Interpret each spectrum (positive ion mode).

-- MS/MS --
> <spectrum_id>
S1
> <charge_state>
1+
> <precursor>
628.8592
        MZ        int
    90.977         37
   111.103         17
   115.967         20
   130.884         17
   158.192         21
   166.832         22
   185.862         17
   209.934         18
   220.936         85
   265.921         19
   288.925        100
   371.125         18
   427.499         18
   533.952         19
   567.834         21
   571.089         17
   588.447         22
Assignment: Reads as inorganic or metal-containing ion. Retention time: 9.1 min.

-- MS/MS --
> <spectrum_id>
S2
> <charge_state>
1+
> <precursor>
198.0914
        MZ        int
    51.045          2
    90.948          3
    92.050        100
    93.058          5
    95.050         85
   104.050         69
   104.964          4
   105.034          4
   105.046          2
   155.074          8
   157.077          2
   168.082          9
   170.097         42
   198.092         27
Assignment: Ion C13H12NO+, likely [M+H]+ of C13H11NO; structure open. A better scan would help confirm this. Retention time: 9.1 min.
Peak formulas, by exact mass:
- 92.050 C6H6N+
- 95.050 C6H7O+
- 104.050 C7H6N+ loss of C6H6O
- 170.097 C12H12N+ loss of CO
- 198.092 precursor
Ranked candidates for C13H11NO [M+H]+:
- 12H-pyrrolo[2,1-c][1,4]benzoxazocine, C1=Cn2cccc2COc2ccccc21, p=0.14
- 2-phenyl-3H-1,2-benzoxazole, c1ccc(N2Cc3ccccc3O2)cc1, p=0.06
- (3-Aminophenyl)(phenyl)methanone, Nc1cccc(C(=O)c2ccccc2)c1, p=0.06
- 4-(benzylideneamino)phenol, Oc1ccc(N=Cc2ccccc2)cc1, p=0.04
- (4-aminophenyl)-phenylmethanone, Nc1ccc(C(=O)c2ccccc2)cc1, p=0.04
- none of these, p=0.66

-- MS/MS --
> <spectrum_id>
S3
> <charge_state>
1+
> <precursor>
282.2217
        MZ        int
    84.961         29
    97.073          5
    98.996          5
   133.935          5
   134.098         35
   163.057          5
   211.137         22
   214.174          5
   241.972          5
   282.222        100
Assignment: Composition C20H28N+; not identified further. A better scan would help confirm this. Retention time: 9.1 min.

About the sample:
MS platform: Thermo Fusion
Material: metabolite standards
Run type: standard
Data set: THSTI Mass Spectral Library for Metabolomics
Keywords: metabolomics, standards
